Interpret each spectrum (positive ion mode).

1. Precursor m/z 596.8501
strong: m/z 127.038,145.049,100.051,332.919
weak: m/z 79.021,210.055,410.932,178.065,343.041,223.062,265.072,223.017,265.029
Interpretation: Low-mass fragments fit 145.049 C6H9O4+, 127.038 C6H7O3+. It comes off at 5.4 min.

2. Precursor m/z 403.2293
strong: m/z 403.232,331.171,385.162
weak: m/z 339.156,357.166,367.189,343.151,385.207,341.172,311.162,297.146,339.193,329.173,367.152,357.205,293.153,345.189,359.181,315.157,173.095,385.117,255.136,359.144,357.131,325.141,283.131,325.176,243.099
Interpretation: Probably not a sample metabolite as such: calcium adduct ion, CaC18H39N2O3S+. Confidence 0.52. It comes off at 5.4 min.

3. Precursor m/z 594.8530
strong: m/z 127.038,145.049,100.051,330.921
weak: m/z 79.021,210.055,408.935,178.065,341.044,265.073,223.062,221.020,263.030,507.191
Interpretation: Low-mass fragments fit 145.049 C6H9O4+, 127.038 C6H7O3+. It comes off at 5.4 min.

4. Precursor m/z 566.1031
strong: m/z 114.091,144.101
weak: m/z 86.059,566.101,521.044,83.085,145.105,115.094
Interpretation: Ranked ion formulas (unconfirmed): C25H30BrClN3O5+ (score 0.08, explains 87%). Low-mass fragments fit 144.101 C7H14NO2+, 114.091 C6H12NO+, 86.059 C4H8NO+, 83.085 C6H11+. It comes off at 5.4 min.

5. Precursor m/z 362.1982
strong: m/z 298.200 [C16H28NO4+],299.203
weak: m/z 362.198 [C17H32NO5S+ precursor],192.068 [C7H14NO3S+],280.189 [C16H26NO3+],210.079 [C7H16NO4S+],344.187 [C17H30NO4S+],110.059 [C6H8NO+],118.049 [C4H8NO3+]
Interpretation: Tentative composition C17H32NO5S+. A better scan would help confirm this. Confidence 0.79. It comes off at 5.5 min.

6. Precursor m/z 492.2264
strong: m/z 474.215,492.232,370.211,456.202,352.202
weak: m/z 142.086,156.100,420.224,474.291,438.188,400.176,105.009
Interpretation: Ranked ion formulas (unconfirmed): C22H40NO7P2+ (score 0.44, explains 70%). Mass differences fit H2O to 474.215. Low-mass fragments fit 142.086 C7H12NO2+. It comes off at 5.6 min.

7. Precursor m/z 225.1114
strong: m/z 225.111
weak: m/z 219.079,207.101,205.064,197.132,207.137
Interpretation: Tentative composition C12H17O4+. It comes off at 5.6 min.

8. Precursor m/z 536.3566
strong: m/z 536.355 [C30H50NO7+ precursor],518.345 [C30H48NO6+]
weak: m/z 519.348,143.033 [C6H7O4+],500.335 [C30H46NO5+],161.043 [C6H9O5+],239.057 [C14H9NO3+•],474.319 [C28H44NO5+],519.161,334.995,501.335
Interpretation: Tentative composition C30H50NO7+. Confidence 0.83. It comes off at 5.7 min.

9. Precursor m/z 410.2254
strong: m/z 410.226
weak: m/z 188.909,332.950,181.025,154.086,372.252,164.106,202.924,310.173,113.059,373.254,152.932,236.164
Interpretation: Low-mass fragments fit 164.106 C10H14NO+, 154.086 C8H12NO2+, 113.059 C6H9O2+. It comes off at 5.7 min.

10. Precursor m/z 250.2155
strong: m/z 177.127 [C12H17O+],250.215 [C16H28NO+ precursor]
weak: m/z 74.096 [C4H12N+],178.130
Interpretation: Ion C16H28NO+, likely [M+H]+ of C16H27NO; structure open. Confidence 0.87. It comes off at 5.8 min.

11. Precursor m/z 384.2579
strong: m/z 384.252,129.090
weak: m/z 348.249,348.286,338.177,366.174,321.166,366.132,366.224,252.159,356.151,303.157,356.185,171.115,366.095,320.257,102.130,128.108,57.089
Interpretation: Low-mass fragments fit 171.115 C13H15+, 129.090 C7H13O2+. It comes off at 5.8 min.

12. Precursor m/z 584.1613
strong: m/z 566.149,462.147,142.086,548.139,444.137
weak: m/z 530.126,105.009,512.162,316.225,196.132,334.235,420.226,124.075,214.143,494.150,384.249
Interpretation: Ranked ion formulas (unconfirmed): C22H37Cl2NNaO11+ (score 0.09, explains 91%). Mass differences fit H2O to 566.149, 2 H2O to 548.139. Low-mass fragments fit 142.086 C7H12NO2+, 124.075 C7H10NO+. It comes off at 5.9 min.

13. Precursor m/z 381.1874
strong: m/z 381.187 [C18H30NaO7+ precursor],131.070 [C6H11O3+]
weak: m/z 59.049 [C3H7O+],103.075 [C5H11O2+],363.183,345.169,317.173,303.158 [C18H23O4+],169.157 [C11H21O+],349.124,345.132,335.195,353.174,321.175,109.101 [C8H13+],95.085 [C7H11+],299.164,285.147 [C18H21O3+],137.095 [C9H13O+],191.106 [C12H15O2+],109.064 [C7H9O+],231.138,257.152 [C17H21O2+],317.137,161.096 [C11H13O+],299.127,289.142 [C17H21O4+],271.168
Interpretation: Ion C18H30NaO7+, likely [M+Na]+ of C18H30O7; structure open. A better scan would help confirm this. Confidence 0.88. It comes off at 5.9 min.

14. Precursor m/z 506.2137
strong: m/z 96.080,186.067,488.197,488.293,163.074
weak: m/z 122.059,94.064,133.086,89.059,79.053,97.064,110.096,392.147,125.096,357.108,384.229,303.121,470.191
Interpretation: Ranked ion formulas (unconfirmed): C27H33NNaO7+ (score 0.13, explains 76%). Low-mass fragments fit 122.059 C7H8NO+, 110.096 C7H12N+, 97.064 C6H9O+, 96.080 C6H10N+, 94.064 C6H8N+, 89.059 C4H9O2+, 79.053 C6H7+. It comes off at 5.9 min.

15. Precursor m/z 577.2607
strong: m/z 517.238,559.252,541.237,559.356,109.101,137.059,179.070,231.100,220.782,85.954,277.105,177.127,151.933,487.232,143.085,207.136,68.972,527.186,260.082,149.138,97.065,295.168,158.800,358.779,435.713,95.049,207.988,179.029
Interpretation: The ion is C28H42NaO11+. A better scan would help confirm this. It comes off at 5.9 min.

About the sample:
Source given for the study: environmental samples
Mass spectrometer: LTQ Orbitrap Elite
Run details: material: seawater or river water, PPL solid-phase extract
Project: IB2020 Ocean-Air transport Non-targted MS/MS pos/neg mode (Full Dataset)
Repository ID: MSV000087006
